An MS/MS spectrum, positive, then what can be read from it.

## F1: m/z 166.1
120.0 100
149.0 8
Tentative composition C9H12NO2+.

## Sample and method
MS platform: LTQ-FT
